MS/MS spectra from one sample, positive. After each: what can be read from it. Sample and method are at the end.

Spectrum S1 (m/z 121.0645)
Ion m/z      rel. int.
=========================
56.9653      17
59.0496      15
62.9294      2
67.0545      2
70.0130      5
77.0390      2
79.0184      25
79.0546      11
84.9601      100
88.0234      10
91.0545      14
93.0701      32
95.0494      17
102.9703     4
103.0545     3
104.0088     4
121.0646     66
Ion formula C8H9O+; adduct and structure open. It comes off at 430 s.

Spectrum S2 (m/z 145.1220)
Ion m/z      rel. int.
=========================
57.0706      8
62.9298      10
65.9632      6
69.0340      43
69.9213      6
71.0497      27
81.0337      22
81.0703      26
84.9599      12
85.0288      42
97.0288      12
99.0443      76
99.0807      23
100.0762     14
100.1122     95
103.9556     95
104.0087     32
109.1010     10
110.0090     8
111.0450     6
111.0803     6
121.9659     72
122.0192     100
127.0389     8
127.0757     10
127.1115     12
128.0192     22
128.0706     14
Likely formula C8H16O2 ([M+H]+, ion C8H17O2+). Much of the strong signal is not assigned to this ion. It comes off at 431 s.

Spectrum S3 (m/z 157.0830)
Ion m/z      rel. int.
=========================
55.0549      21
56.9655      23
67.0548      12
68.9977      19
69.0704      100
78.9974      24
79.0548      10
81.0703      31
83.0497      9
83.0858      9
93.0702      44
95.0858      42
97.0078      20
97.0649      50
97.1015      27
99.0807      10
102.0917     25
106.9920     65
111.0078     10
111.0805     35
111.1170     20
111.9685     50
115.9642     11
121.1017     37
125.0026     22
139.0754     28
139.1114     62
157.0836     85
Best ion formula, uncertain: C6H14NaO3+. A better scan would help confirm this. Much of the strong signal is not assigned to this ion. It comes off at 433 s.

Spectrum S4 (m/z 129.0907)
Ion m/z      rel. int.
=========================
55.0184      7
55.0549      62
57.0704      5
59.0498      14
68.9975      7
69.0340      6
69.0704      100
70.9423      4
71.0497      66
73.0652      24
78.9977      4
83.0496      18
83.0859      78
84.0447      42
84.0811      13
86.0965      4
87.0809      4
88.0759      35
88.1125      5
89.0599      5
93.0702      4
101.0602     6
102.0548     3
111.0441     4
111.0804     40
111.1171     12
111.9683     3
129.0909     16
Neutral losses: H2O to 111.0804, CH2O2 to 83.0859, C2H6O to 83.0496, C2H4O2 to 69.0704. Fragments with one fitting formula: 111.0804 C7H11O+, 101.0602 C5H9O2+, 88.0759 C4H10NO+, 84.0811 C5H10N+, 84.0447 C4H6NO+, 83.0859 C6H11+, 83.0496 C5H7O+, 73.0652 C4H9O+, 71.0497 C4H7O+, 69.0704 C5H9+, 69.0340 C4H5O+, 59.0498 C3H7O+, 55.0184 C3H3O+. Formula: undetermined. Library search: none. It comes off at 433 s.

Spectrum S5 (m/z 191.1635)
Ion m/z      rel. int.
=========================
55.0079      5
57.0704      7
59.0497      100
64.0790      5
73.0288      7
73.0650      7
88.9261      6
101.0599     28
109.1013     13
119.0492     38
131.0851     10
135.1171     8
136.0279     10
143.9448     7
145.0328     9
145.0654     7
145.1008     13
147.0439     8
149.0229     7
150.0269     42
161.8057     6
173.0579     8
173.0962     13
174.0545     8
Best ion formula, uncertain: C10H23O3+. It comes off at 433 s.
Ranked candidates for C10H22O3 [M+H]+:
- 1-(1-butoxypropan-2-yloxy)propan-2-ol, CCCCOCC(C)OCC(C)O, p=0.26
- none of these, p=0.74
Annotated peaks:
- 57.0704 C4H9+
- 59.0497 C3H7O+
- 73.0288 C3H5O2+
- 73.0650 C4H9O+
- 101.0599 C5H9O2+ (C5H14O lost)
- 109.1013 C8H13+ (C2H10O3 lost)

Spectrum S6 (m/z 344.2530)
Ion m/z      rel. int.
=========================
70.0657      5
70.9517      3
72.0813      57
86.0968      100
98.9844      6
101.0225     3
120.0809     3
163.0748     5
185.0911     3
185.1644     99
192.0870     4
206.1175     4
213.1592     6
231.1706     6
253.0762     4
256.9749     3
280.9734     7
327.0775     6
[M+H]+ of C17H33N3O4; a weak lead is Val-Leu-Ile, CCC(C)C(NC(=O)C(CC(C)C)NC(=O)C(N)C(C)C)C(=O)O or something close to it. Class: Polypeptides. It comes off at 434 s.
Ranked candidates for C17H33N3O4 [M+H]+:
- Val-Ile-Ile, CCC(C)C(NC(=O)C(NC(=O)C(N)C(C)C)C(C)CC)C(=O)O, p=0.06
- Val-Ile-Leu, CCC(C)C(NC(=O)C(N)C(C)C)C(=O)NC(CC(C)C)C(=O)O, p=0.04
- Val-Leu-Ile, CCC(C)C(NC(=O)C(CC(C)C)NC(=O)C(N)C(C)C)C(=O)O, p=0.03
- none of these, p=0.87
Annotated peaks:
- 70.0657 C4H8N+
- 72.0813 C4H10N+
- 86.0968 C5H12N+
- 163.0748 C10H11O2+
- 185.1644 C10H21N2O+
- 213.1592 C11H21N2O2+
- 231.1706 C11H23N2O3+

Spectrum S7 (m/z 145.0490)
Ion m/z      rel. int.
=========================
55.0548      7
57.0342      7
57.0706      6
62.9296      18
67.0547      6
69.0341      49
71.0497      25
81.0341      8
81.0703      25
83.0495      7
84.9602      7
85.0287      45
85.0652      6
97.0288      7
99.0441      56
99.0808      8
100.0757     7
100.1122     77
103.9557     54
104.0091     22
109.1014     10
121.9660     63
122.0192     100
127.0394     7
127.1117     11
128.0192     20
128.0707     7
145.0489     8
Ion formula C6H9O4+; adduct and structure open. Much of the strong signal is not assigned to this ion. It comes off at 434 s.

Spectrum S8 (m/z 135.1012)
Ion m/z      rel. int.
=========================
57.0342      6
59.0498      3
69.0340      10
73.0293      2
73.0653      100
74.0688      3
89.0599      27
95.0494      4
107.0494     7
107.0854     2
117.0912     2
[M+H]+ of C6H14O3, probably 2-(2-Ethoxyethoxy)ethanol, CCOCCOCCO. It comes off at 434 s.
Ranked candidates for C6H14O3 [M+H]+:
- 2-(2-Ethoxyethoxy)ethanol, CCOCCOCCO, p=0.77
- none of these, p=0.23
Annotated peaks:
- 57.0342 C3H5O+ (C3H10O2 lost)
- 69.0340 C4H5O+ (C2H10O2 lost)
- 73.0653 C4H9O+ (piece *CCOCC)
- 89.0599 C4H9O2+ (C2H6O lost)

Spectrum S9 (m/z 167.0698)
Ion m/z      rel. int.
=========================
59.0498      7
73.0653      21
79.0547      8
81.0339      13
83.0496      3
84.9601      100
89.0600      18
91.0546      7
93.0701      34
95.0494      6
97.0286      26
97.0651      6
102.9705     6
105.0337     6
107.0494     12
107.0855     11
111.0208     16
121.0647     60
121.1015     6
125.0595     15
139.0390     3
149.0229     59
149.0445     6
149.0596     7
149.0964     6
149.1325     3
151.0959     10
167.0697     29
Likely formula C9H10O3 ([M+H]+, ion C9H11O3+). It comes off at 435 s.

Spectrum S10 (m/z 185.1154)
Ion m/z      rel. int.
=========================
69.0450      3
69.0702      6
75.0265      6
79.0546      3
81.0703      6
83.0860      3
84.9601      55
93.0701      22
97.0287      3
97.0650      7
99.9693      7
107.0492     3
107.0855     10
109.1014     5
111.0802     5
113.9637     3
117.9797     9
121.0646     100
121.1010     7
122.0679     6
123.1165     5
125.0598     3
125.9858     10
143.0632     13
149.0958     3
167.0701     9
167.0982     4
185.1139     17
Fragments with one fitting formula: 123.1165 C9H15+, 121.1010 C9H13+, 107.0855 C8H11+. Formula: undetermined. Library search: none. It comes off at 436 s.

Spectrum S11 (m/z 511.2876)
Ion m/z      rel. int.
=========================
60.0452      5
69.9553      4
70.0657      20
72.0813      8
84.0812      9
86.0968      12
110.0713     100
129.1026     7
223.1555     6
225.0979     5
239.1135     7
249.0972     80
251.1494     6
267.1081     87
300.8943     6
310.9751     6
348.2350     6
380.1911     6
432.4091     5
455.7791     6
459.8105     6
Fragments with one fitting formula: 129.1026 C6H13N2O+, 110.0713 C5H8N3+, 86.0968 C5H12N+, 84.0812 C5H10N+, 72.0813 C4H10N+, 70.0657 C4H8N+. Formula: undetermined. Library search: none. It comes off at 437 s.

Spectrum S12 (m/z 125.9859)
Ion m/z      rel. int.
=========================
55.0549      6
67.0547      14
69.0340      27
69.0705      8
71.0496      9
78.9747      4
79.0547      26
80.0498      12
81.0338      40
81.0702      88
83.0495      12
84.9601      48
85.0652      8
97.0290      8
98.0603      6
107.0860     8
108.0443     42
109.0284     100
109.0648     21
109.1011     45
Formula: undetermined. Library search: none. It comes off at 437 s.

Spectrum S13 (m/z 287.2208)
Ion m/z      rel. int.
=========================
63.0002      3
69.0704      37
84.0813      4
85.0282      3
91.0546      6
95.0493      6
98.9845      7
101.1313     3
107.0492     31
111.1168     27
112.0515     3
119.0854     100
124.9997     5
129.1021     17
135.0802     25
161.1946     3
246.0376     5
Tentative formulas, best first: C16H31O4+ (69% of fragment height). If right, neutral C16H30O4, [M+H]+. Under C16H31O4+: peaks explained: 135.0802 C9H11O+, 119.0854 C9H11+, 111.1168 C8H15+, 107.0492 C7H7O+, 95.0493 C6H7O+, 91.0546 C7H7+, 69.0704 C5H9+. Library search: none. It comes off at 437 s.

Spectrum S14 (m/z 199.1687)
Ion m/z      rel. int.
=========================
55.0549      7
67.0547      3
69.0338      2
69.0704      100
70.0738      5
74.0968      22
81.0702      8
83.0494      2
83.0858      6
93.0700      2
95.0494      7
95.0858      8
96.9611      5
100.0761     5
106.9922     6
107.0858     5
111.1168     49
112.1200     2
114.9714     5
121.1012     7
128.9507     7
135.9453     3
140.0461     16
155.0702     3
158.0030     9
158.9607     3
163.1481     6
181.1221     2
Likely formula C12H22O2 ([M+H]+, ion C12H23O2+). It comes off at 439 s.
Annotated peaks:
- 55.0549 C4H7+
- 69.0704 C5H9+
- 81.0702 C6H9+
- 83.0858 C6H11+
- 95.0494 C6H7O+
- 95.0858 C7H11+
- 107.0858 C8H11+ (C4H12O2 lost)
- 111.1168 C8H15+ (C4H8O2 lost)
- 121.1012 C9H13+ (C3H10O2 lost)
- 163.1481 C12H19+ (2 H2O lost)

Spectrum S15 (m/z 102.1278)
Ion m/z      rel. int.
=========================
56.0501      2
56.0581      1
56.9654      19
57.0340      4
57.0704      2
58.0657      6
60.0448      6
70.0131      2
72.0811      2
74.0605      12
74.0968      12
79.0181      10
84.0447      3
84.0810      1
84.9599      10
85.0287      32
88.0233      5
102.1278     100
Best ion formula, uncertain: C6H16N+. It comes off at 440 s.

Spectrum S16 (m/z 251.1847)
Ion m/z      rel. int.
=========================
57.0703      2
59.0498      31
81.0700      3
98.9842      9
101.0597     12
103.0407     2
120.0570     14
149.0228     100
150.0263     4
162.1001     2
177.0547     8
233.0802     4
Best ion formula, uncertain: C12H27O5+. A better scan would help confirm this. Much of the strong signal is not assigned to this ion. It comes off at 440 s.

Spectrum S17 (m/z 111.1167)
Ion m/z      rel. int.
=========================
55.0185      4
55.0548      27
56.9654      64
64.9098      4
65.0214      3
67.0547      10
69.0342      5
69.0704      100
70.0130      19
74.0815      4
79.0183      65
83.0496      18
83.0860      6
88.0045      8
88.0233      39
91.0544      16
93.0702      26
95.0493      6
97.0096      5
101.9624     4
Ion formula C8H15+; adduct and structure open. A better scan would help confirm this. It comes off at 441 s.

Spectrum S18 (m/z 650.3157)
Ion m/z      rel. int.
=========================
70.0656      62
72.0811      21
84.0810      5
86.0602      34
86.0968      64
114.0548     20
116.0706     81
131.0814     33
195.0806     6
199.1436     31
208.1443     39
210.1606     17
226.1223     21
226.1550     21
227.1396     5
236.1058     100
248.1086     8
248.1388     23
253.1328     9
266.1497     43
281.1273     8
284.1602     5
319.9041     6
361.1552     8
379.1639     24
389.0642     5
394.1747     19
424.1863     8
Fragments with one fitting formula: 131.0814 C5H11N2O2+, 116.0706 C5H10NO2+, 114.0548 C5H8NO2+, 86.0968 C5H12N+, 86.0602 C4H8NO+, 84.0810 C5H10N+, 72.0811 C4H10N+, 70.0656 C4H8N+. Formula: undetermined. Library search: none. It comes off at 442 s.

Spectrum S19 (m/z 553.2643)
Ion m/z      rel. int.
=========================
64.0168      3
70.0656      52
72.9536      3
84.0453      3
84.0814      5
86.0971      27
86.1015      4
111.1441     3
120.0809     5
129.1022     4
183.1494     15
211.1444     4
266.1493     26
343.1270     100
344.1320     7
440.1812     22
Likely formula C29H36N4O7 ([M+H]+, ion C29H37N4O7+). A better scan would help confirm this. It comes off at 444 s.
Annotated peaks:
- 70.0656 C4H8N+
- 84.0814 C5H10N+
- 86.0971 C5H12N+
- 120.0809 C8H10N+
- 129.1022 C6H13N2O+
- 183.1494 C10H19N2O+
- 211.1444 C11H19N2O2+
- 266.1493 C13H20N3O3+
- 440.1812 C23H26N3O6+

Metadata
Organisms in the study include: Bacteria, Fungi
Instrument: Q Exactive Plus
Material: building material coupon swab
Setting: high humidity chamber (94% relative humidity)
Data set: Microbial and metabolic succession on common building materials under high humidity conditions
